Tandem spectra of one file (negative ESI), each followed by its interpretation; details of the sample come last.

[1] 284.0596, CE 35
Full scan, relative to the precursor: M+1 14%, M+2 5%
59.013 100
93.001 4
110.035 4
Best ion formula, uncertain: C12H14NO5S-. Confidence 0.52. Elutes at 63 s.
Fragment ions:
- 59.013: C2H3O2-

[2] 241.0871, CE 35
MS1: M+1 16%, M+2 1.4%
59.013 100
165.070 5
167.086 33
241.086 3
Likely 2-benzhydryloxyacetic acid, O=C(O)COC(c1ccccc1)c1ccccc1 (C15H14O3, [M-H]-). Class: Benzene and substituted derivatives. Confidence 0.78. Elutes at 87 s.
Possible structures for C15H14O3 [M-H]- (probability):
- 2-benzhydryloxyacetic acid, O=C(O)COC(c1ccccc1)c1ccccc1 (0.78)
- other (0.22)
Fragment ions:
- 241.086: precursor
- 167.086: C13H11- (*C(c1ccccc1)c1ccccc1)
- 165.070: C13H9- (*C(c1ccccc1)c1ccccc1)
- 59.013: C2H3O2- acetate or sugar cross-ring ion

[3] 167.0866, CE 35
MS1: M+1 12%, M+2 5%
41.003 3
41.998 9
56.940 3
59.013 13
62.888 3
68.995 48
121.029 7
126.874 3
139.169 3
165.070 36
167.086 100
Best ion formula, uncertain: C13H11-. Elutes at 106 s.

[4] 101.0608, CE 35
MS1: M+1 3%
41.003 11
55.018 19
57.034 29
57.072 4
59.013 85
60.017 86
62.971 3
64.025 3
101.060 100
Ion C5H9O2-, likely [M-H]- of C5H10O2; structure open. Confidence 0.99. Elutes at 117 s.
Possible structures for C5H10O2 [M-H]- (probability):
- Pivalic acid, CC(C)(C)C(=O)O (0.25)
- 2-methylbutanoate, CCC(C)C(=O)O (0.09)
- isovalerate, CC(C)CC(=O)O (0.06)
- Propyl acetate, CCCOC(C)=O (0.04)
- other (0.56)
Fragment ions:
- 101.060: precursor
- 59.013: C2H3O2-
- 57.034: C3H5O-
- 55.018: C3H3O-
- 41.003: C2HO-

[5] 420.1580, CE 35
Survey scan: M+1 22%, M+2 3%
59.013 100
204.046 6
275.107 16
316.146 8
Tentatively Levofloxacin, CC1COc2c(N3CCN(C)CC3)c(F)cc3c(=O)c(C(=O)O)cn1c23 (C18H20FN3O4, [M+CH3COO]-). Class: Quinolines and derivatives. Confidence 0.56. Elutes at 138 s.
Possible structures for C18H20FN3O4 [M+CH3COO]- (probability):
- Levofloxacin, CC1COc2c(N3CCN(C)CC3)c(F)cc3c(=O)c(C(=O)O)cn1c23 (0.56)
- CC1CN(c2c(F)cc3c(=O)c(C(=O)O)cn(C4CC4)c3c2O)CCN1 (0.09)
- CC1CN(c2cc3c(c(O)c2F)c(=O)c(C(=O)O)cn3C2CC2)CCN1 (0.06)
- CC1CN(c2c(F)cc3c(=O)c(C(=O)O)cn4c3c2OCC4C)CCN1 (0.05)
- other (0.24)
Fragment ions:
- 204.046: C11H7FNO2-
- 59.013: C2H3O2-

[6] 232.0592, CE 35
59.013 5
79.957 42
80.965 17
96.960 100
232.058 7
Reads as inorganic or metal-containing ion. Confidence 0.80. Elutes at 144 s.

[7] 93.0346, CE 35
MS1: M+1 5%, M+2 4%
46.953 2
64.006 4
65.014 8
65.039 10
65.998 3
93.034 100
Ion formula C6H5O-; adduct and structure open. May be an in-source fragment. Elutes at 149 s.

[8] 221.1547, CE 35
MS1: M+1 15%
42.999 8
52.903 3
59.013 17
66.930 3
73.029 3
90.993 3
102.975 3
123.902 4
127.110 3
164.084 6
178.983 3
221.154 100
Ion formula C14H21O2-; adduct and structure open. Elutes at 221 s.

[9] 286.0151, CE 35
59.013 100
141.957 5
Reads as inorganic or metal-containing ion. Confidence 0.65. The spectrum may be mixed. Elutes at 235 s.

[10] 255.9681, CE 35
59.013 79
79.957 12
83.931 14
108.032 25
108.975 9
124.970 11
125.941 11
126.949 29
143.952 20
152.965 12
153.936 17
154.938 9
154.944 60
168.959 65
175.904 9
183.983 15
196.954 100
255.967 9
Reads as inorganic or metal-containing ion. Confidence 0.80. The spectrum may be mixed. Elutes at 269 s.

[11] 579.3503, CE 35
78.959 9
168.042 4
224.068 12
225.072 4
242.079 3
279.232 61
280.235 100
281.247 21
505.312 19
Best ion formula, uncertain: C28H53NO9P-. The selected precursor is its M+1 isotope peak. Elutes at 304 s.

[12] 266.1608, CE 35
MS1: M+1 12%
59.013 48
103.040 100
Best ion formula, uncertain: C11H24NO6-. Confidence 0.83. Elutes at 347 s.
Fragment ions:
- 103.040: C4H7O3-
- 59.013: C2H3O2-

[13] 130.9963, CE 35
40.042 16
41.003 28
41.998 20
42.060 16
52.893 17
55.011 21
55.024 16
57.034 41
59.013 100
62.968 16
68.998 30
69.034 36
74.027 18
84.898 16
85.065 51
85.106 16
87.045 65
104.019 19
Small ions: 59.013 C2H3O2-, 41.003 C2HO-. Elutes at 369 s.

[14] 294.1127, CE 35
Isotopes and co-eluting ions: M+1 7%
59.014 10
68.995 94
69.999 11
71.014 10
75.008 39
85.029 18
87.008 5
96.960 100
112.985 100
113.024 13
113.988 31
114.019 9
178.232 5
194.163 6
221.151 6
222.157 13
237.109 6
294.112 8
Small ions: 114.019 C4H4NO3-, 113.024 C5H5O3-, 87.008 C3H3O3-, 85.029 C4H5O2-, 75.008 C2H3O3-, 71.014 C3H3O2-, 59.014 C2H3O2-. Elutes at 434 s.

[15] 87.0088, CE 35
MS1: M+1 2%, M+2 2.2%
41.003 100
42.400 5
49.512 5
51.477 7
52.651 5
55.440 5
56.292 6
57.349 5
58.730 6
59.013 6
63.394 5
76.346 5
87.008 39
Ion formula C3H3O3-; adduct and structure open. A better scan would help confirm this. Confidence 0.98. Elutes at 478 s.
Fragment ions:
- 87.008: precursor
- 59.013: C2H3O2-
- 41.003: C2HO-

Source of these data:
Organism: Homo sapiens
Acquired on: Thermo Orbitrap Fusion Lumos Tribrid
Study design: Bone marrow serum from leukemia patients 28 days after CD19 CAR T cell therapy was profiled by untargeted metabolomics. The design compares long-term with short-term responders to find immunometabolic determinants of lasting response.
This injection: time: day 28 after CAR T infusion; treatment: CD19 CAR T cell therapy; method: HILIC negative; material: bone marrow serum; clinical group: leukemia, long-term responder to CD19 CAR T therapy
Project: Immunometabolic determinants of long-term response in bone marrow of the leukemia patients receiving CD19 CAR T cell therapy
